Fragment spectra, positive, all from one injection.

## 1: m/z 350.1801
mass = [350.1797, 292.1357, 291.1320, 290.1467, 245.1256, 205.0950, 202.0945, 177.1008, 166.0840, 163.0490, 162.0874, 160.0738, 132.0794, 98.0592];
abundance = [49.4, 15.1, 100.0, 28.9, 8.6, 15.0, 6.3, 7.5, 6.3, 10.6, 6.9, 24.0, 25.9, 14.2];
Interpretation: C16H24N5O4+; most likely C16H23N5O4 as [M+H]+. No structure assigned. Observed at 2.6 min.
Peak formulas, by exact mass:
  350.1797 precursor
  291.1320 C15H19N2O4+
  290.1467 C15H20N3O3+
  245.1256 C14H17N2O2+
  205.0950 C11H13N2O2+
  202.0945 C11H12N3O+
  177.1008 C10H13N2O+
  166.0840 C9H12NO2+
  163.0490 C8H7N2O2+
  160.0738 C10H10NO+
  132.0794 C9H10N+
  98.0592 C5H8NO+

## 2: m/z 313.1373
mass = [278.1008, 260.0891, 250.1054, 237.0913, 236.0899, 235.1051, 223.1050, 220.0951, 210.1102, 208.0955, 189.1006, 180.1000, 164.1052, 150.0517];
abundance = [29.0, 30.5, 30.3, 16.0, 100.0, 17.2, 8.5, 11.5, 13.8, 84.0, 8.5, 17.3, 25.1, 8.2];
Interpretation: C14H21N2O6+; most likely C14H20N2O6 as [M+H]+. No structure assigned. Observed at 2.5 min.
Peak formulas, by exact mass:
  278.1008 C14H16NO5+
  260.0891 C14H14NO4+
  250.1054 C13H16NO4+
  236.0899 C12H14NO4+
  235.1051 C12H15N2O3+
  223.1050 C11H15N2O3+
  220.0951 C12H14NO3+
  210.1102 C11H16NO3+
  208.0955 C11H14NO3+
  189.1006 C11H13N2O+
  180.1000 C10H14NO2+
  164.1052 C10H14NO+

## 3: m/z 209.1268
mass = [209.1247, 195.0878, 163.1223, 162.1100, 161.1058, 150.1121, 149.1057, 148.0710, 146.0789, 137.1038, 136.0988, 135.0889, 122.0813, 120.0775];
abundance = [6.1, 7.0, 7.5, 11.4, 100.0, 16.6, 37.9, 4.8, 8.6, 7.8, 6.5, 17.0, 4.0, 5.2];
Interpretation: Losses from the precursor: C2H4O2 to 149.1057. Tentative formulas, best first: C11H17N2O2+ (45% of fragment height). Observed at 3.0 min.

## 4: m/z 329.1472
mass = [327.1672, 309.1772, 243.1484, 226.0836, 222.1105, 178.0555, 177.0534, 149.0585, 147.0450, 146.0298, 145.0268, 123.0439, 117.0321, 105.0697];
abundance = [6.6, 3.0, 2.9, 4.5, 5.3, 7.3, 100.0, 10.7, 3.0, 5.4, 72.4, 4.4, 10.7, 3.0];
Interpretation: C18H21N2O4+; most likely C18H20N2O4 as [M+H]+. No structure assigned. Observed at 2.8 min.
Chance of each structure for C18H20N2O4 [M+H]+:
  COc1cc(C=CC(=O)OCc2nc(C)c(C)nc2C)ccc1O 0.15
  other 0.85
Peak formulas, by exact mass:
  226.0836 C14H12NO2+
  222.1105 C12H16NO3+
  177.0534 C10H9O3+
  149.0585 C9H9O2+
  145.0268 C9H5O2+
  123.0439 C7H7O2+
  117.0321 C8H5O+

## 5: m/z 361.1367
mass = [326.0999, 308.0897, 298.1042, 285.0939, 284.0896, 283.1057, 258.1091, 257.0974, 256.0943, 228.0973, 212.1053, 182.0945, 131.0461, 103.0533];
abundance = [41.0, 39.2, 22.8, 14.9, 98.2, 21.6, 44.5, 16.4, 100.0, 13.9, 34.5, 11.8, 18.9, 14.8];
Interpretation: C18H21N2O6+; most likely C18H20N2O6 as [M+H]+. No structure assigned. A better scan would help confirm this. Observed at 3.2 min.
Peak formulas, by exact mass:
  326.0999 C18H16NO5+
  308.0897 C18H14NO4+
  298.1042 C17H16NO4+
  284.0896 C16H14NO4+
  283.1057 C16H15N2O3+
  258.1091 C15H16NO3+
  256.0943 C15H14NO3+
  212.1053 C14H14NO+
  182.0945 C13H12N+
  103.0533 C8H7+

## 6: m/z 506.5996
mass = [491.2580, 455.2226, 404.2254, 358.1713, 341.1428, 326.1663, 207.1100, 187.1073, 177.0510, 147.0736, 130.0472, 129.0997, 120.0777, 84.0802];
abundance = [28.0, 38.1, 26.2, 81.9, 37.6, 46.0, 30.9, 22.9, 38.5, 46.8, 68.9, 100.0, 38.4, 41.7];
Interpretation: By mass alone: 84.0802 C5H10N+. Often a marker: 84.0802 (lysine or pipecolate immonium); isomers are possible. Observed at 3.2 min.

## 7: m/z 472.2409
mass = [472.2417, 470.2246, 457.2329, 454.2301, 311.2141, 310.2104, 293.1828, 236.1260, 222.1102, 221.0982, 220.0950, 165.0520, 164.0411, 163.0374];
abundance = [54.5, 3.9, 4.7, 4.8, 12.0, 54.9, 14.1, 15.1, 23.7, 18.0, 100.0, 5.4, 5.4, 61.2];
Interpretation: Tentatively O=C(C=Cc1ccc(O)c(O)c1)NCCCNCCCCNC(=O)CCc1ccc(O)c(O)c1 (C25H33N3O6, [M+H]+). Class: Phenols. Observed at 2.8 min.
Chance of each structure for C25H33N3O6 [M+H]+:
  O=C(C=Cc1ccc(O)c(O)c1)NCCCNCCCCNC(=O)CCc1ccc(O)c(O)c1 0.63
  other 0.37
Peak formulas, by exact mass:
  472.2417 precursor
  454.2301 C25H32N3O5+
  310.2104 C16H28N3O3+
  293.1828 C16H25N2O3+
  236.1260 C13H18NO3+
  222.1102 C12H16NO3+
  220.0950 C12H14NO3+
  163.0374 C9H7O3+

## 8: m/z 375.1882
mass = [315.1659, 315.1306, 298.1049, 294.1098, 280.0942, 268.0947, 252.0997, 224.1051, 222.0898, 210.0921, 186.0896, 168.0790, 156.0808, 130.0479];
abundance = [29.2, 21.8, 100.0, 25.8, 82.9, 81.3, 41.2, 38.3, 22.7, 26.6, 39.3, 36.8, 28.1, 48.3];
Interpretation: C20H27N2O5+; most likely C20H26N2O5 as [M+H]+. No structure assigned. Observed at 3.0 min.
Peak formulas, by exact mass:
  315.1659 C18H23N2O3+
  315.1306 C17H19N2O4+
  298.1049 C17H16NO4+
  294.1098 C18H16NO3+
  280.0942 C17H14NO3+
  224.1051 C15H14NO+
  186.0896 C12H12NO+
  168.0790 C12H10N+
  156.0808 C11H10N+
  130.0479 C5H8NO3+

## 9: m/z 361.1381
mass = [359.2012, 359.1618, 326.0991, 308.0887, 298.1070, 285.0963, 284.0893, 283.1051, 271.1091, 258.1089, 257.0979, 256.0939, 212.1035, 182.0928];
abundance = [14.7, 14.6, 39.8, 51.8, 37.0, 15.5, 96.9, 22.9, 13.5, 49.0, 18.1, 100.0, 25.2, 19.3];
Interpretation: C18H21N2O6+; most likely C18H20N2O6 as [M+H]+. No structure assigned. Observed at 2.6 min.
Peak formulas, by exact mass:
  326.0991 C18H16NO5+
  308.0887 C18H14NO4+
  298.1070 C17H16NO4+
  284.0893 C16H14NO4+
  283.1051 C16H15N2O3+
  258.1089 C15H16NO3+
  256.0939 C15H14NO3+

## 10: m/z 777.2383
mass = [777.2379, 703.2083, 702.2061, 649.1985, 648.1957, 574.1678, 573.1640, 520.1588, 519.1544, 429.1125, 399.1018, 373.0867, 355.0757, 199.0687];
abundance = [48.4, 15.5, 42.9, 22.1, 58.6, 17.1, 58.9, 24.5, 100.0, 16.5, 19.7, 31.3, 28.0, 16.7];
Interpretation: Losses from the precursor: C2H5NO2 to 702.2061, C5H7NO3 to 648.1957. Observed at 3.0 min.

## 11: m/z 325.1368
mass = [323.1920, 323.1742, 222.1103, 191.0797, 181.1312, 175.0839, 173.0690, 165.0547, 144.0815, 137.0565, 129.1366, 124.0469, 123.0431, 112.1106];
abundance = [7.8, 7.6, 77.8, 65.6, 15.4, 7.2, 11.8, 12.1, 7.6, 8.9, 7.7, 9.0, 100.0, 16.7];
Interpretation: Best ion formula, uncertain: C15H21N2O6+. Observed at 2.7 min.
Chance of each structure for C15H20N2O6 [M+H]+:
  Quinoxalinedione + 2Methyl +, Cc1cc2[nH]c(=O)c(=O)n(CC(O)C(O)C(O)CO)c2cc1C 0.11
  other 0.89
Peak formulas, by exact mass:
  222.1103 C12H16NO3+
  191.0797 C10H11N2O2+
  181.1312 C10H17N2O+
  175.0839 C10H11N2O+
  173.0690 C10H9N2O+
  165.0547 C9H9O3+
  129.1366 C7H17N2+
  123.0431 C7H7O2+
  112.1106 C7H14N+

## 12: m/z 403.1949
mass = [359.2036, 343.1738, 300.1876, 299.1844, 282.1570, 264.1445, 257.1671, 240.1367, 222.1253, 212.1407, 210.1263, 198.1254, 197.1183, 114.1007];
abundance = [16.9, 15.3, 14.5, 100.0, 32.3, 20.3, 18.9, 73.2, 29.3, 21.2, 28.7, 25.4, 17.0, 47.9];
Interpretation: Losses from the precursor: CO2 to 359.2036, C2H4O2 to 343.1738. By mass alone: 114.1007 C5H12N3+. Tentative formulas, best first: C20H27N4O5+ (93% of fragment height). Observed at 2.9 min.

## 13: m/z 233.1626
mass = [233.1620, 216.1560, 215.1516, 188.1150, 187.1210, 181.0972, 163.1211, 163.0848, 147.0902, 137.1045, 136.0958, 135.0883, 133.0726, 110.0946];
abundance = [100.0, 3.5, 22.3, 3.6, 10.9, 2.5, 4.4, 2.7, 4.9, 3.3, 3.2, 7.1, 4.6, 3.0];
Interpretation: C14H21N2O+; most likely C14H20N2O as [M+H]+. No structure assigned. Observed at 2.9 min.
Peak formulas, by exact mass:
  233.1620 precursor
  215.1516 C14H19N2+
  187.1210 C12H15N2+
  163.1211 C10H15N2+
  163.0848 C9H11N2O+
  147.0902 C9H11N2+
  110.0946 C7H12N+

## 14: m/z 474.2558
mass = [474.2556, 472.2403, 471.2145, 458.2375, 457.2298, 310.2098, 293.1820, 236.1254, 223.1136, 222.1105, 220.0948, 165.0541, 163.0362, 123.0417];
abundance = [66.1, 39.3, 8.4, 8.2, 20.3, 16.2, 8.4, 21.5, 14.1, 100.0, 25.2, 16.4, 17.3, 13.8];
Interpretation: Tentatively Di-dihydrocaffeoyl spermidine, O=C(CCc1ccc(O)c(O)c1)NCCCCNCCCNC(=O)CCc1ccc(O)c(O)c1 (C25H35N3O6, [M+H]+). Class: Phenols. Observed at 2.8 min.
Chance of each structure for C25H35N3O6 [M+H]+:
  Di-dihydrocaffeoyl spermidine, O=C(CCc1ccc(O)c(O)c1)NCCCCNCCCNC(=O)CCc1ccc(O)c(O)c1 0.62
  NCCCCN(CCCNC(=O)CCc1ccc(O)c(O)c1)C(=O)CCc1ccc(O)c(O)c1 0.17
  NCCCN(CCCCNC(=O)CCc1ccc(O)c(O)c1)C(=O)CCc1ccc(O)c(O)c1 0.10
  NCCCNCCCCN(C(=O)CCc1ccc(O)c(O)c1)C(=O)CCc1ccc(O)c(O)c1 0.07
  other 0.04
Peak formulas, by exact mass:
  474.2556 precursor
  457.2298 C25H33N2O6+
  310.2098 C16H28N3O3+
  293.1820 C16H25N2O3+
  236.1254 C13H18NO3+
  222.1105 C12H16NO3+
  220.0948 C12H14NO3+
  165.0541 C9H9O3+

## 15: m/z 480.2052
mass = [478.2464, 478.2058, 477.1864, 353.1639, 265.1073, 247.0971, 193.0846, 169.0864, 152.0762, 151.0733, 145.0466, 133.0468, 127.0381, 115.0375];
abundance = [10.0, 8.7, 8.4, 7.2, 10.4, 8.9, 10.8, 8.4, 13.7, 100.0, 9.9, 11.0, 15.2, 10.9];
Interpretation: C20H34NO12+; most likely C20H30O12 as [M+NH4]+. No structure assigned. Observed at 2.4 min.
Peak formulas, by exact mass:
  193.0846 C11H13O3+
  169.0864 C9H13O3+
  151.0733 C9H11O2+
  127.0381 C6H7O3+
  115.0375 C5H7O3+

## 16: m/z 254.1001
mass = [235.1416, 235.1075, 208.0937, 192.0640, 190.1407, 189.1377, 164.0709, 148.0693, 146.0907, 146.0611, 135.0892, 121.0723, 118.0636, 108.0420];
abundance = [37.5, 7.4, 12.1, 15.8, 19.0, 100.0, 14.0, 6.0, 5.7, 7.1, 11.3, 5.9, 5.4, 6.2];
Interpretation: Best ion formula, uncertain: C12H16NO5+. Some main peaks are unassigned, so the spectrum may be mixed. Observed at 2.6 min.

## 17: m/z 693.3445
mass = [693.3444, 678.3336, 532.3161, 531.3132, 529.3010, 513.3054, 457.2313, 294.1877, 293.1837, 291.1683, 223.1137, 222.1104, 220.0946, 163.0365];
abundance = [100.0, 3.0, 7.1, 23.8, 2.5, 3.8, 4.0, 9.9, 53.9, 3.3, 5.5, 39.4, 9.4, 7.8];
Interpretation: [M+H]+ of C37H48N4O9, probably O=C(C=Cc1ccc(O)c(O)c1)NCCCN(CCCCNCCCNC(=O)CCc1ccc(O)c(O)c1)C(=O)CCc1ccc(O)c(O)c1. Observed at 3.3 min.
Chance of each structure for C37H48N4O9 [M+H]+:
  O=C(C=Cc1ccc(O)c(O)c1)NCCCN(CCCCNCCCNC(=O)CCc1ccc(O)c(O)c1)C(=O)CCc1ccc(O)c(O)c1 0.74
  other 0.26
Peak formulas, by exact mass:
  693.3444 precursor
  293.1837 C16H25N2O3+ (*CCCCNCCCNC(=O)CCc1ccc(O)c(O)c1)
  291.1683 C16H23N2O3+
  222.1104 C12H16NO3+
  220.0946 C12H14NO3+

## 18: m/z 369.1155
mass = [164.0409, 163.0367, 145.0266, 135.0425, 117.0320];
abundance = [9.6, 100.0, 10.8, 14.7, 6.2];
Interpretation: C17H21O9+; most likely C17H20O9 as [M+H]+. No structure assigned. Observed at 3.1 min.
Chance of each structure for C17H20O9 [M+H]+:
  Methyl chlorogenate, COC(=O)C1(O)CC(O)C(O)C(OC(=O)C=Cc2ccc(O)c(O)c2)C1 0.30
  Methyl-4-O-caffeoylquinate, COC(=O)C1(O)CC(O)C(OC(=O)C=Cc2ccc(O)c(O)c2)C(O)C1 0.11
  3-O-caffeoyl-1-methylquinic acid, COC1(C(=O)O)CC(O)C(O)C(OC(=O)C=Cc2ccc(O)c(O)c2)C1 0.07
  COC1(C(=O)O)CC(O)C(OC(=O)C=Cc2ccc(O)c(O)c2)C(O)C1 0.03
  COC1(C(=O)O)CCC(OC(=O)C=Cc2ccc(O)c(O)c2)C(O)C1O 0.03
  other 0.46
Peak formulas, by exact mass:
  163.0367 C9H7O3+
  145.0266 C9H5O2+
  135.0425 C8H7O2+
  117.0320 C8H5O+

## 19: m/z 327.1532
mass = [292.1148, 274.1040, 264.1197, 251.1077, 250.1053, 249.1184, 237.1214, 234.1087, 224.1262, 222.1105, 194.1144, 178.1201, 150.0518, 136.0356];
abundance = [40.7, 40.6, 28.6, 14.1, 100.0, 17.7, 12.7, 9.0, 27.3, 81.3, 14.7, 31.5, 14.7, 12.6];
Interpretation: Best ion formula, uncertain: C15H23N2O6+. Observed at 3.1 min.
Peak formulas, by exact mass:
  292.1148 C15H18NO5+
  274.1040 C15H16NO4+
  264.1197 C14H18NO4+
  250.1053 C13H16NO4+
  237.1214 C12H17N2O3+
  224.1262 C12H18NO3+
  222.1105 C12H16NO3+
  178.1201 C11H16NO+

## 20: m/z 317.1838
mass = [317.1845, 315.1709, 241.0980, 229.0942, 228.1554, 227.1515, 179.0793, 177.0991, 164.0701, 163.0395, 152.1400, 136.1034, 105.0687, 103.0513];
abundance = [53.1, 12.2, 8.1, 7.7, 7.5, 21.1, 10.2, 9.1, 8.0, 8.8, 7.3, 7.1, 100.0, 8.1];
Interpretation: Tentative formulas, best first: C18H25N2O3+ (66% of fragment height). Observed at 2.5 min.

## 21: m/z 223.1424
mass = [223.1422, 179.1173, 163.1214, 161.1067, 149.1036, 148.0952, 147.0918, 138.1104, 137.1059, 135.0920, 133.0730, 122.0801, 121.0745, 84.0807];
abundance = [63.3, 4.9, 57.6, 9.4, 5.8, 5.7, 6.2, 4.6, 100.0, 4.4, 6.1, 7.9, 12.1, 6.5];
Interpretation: Best ion formula, uncertain: C12H19N2O2+. Observed at 2.4 min.
Peak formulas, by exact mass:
  223.1422 precursor
  179.1173 C10H15N2O+
  163.1214 C10H15N2+
  161.1067 C10H13N2+
  147.0918 C9H11N2+
  137.1059 C8H13N2+
  135.0920 C8H11N2+
  121.0745 C7H9N2+
  84.0807 C5H10N+

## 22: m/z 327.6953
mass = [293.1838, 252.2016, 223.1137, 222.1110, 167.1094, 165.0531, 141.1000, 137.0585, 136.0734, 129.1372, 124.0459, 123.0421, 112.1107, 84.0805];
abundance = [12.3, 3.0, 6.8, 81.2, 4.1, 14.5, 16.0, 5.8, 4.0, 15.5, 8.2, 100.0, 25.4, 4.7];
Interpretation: By mass alone: 112.1107 C7H14N+. Observed at 2.6 min.

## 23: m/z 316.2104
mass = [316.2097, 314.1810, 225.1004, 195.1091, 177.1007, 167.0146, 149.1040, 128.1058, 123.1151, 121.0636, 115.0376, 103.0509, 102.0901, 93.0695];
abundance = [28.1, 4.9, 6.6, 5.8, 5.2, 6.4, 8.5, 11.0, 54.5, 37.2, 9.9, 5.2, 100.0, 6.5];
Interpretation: C16H30NO5+; most likely C16H29NO5 as [M+H]+. No structure assigned. A better scan would help confirm this. Observed at 2.3 min.
Chance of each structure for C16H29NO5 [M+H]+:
  COC(=O)CCC(=O)OCCN1C(C)(C)CC(O)CC1(C)C 0.09
  CC1(C)CC(OC(=O)CCCC(=O)O)CC(C)(C)N1CCO (in silico) 0.03
  other 0.88
Peak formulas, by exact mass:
  316.2097 precursor
  128.1058 C7H14NO+
  123.1151 C9H15+
  121.0636 C8H9O+
  115.0376 C5H7O3+
  102.0901 C5H12NO+
  93.0695 C7H9+

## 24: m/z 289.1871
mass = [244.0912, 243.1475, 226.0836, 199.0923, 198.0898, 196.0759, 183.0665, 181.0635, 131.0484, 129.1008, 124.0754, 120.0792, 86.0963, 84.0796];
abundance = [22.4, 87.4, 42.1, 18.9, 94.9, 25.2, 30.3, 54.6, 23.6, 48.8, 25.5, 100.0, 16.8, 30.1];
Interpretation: By mass alone: 86.0963 C5H12N+, 84.0796 C5H10N+. Often a marker: 86.0963 (leucine or isoleucine immonium), 84.0796 (lysine or pipecolate immonium); isomers are possible. Observed at 2.8 min.

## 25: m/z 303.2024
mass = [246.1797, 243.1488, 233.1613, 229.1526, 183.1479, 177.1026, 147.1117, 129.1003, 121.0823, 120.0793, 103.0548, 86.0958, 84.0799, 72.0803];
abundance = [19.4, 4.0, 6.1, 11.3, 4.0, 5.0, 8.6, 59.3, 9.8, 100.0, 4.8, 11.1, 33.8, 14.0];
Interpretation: By mass alone: 86.0958 C5H12N+, 84.0799 C5H10N+, 72.0803 C4H10N+. Often a marker: 84.0799 (lysine or pipecolate immonium); isomers are possible. Tentative formulas, best first: C13H27N4O4+ (91% of fragment height). Observed at 3.3 min.

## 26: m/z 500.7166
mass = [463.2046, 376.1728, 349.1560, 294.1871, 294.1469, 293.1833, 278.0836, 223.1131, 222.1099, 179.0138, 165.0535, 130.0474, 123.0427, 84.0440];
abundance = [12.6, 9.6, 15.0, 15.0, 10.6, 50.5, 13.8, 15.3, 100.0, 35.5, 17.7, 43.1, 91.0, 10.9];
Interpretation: By mass alone: 84.0440 C4H6NO+. Observed at 3.0 min.

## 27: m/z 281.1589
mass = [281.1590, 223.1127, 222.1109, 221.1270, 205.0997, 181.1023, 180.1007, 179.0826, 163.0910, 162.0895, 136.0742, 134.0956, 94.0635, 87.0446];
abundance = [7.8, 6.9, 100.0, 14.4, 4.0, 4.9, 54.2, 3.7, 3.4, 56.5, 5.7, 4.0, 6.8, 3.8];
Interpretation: Tentative formulas, best first: C13H21N4O3+ (74% of fragment height). The first would be C13H20N4O3 as [M+H]+. Assuming C13H21N4O3+: main product ions: 222.1109 C12H16NO3+, 221.1270 C12H17N2O2+, 180.1007 C10H14NO2+, 162.0895 C10H12NO+, 136.0742 C8H10NO+, 94.0635 C6H8N+. Observed at 2.6 min.

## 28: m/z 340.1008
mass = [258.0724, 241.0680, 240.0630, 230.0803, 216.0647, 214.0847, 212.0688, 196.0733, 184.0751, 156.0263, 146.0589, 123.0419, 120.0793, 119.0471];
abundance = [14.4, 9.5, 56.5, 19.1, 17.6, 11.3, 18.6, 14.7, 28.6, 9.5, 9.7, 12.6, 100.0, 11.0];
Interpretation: [M+H]+ of C15H17NO8; a weak lead is O=C(O)CC(O)(CC(=O)O)C(=O)NC(Cc1ccccc1)C(=O)O or something close to it. Class: Carboxylic acids and derivatives. Observed at 2.8 min.
Chance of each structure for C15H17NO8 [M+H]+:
  O=C(O)CC(O)(CC(=O)O)C(=O)NC(Cc1ccccc1)C(=O)O 0.36
  O=C(O)CC(O)(CC(=O)NC(Cc1ccccc1)C(=O)O)C(=O)O 0.22
  other 0.42
Peak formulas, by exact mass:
  258.0724 C14H12NO4+
  240.0630 C14H10NO3+
  230.0803 C13H12NO3+
  216.0647 C12H10NO3+
  214.0847 C13H12NO2+
  212.0688 C13H10NO2+
  196.0733 C13H10NO+
  184.0751 C12H10NO+
  146.0589 C9H8NO+
  123.0419 C7H7O2+
  120.0793 C8H10N+
  119.0471 C8H7O+

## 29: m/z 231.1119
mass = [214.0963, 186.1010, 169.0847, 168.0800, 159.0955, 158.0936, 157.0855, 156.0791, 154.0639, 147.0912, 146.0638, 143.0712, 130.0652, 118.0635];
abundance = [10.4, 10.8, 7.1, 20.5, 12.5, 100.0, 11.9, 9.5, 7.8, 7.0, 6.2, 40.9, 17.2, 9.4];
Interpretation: Ion formula C13H15N2O2+; adduct and structure open. Some main peaks are unassigned, so the spectrum may be mixed. Observed at 2.4 min.

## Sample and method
Source: Solanum tuberosum
Mass spectrometer: maXis
Preparation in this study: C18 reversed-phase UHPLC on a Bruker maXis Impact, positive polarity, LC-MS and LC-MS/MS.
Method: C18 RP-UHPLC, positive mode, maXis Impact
Study: Food potato 2018
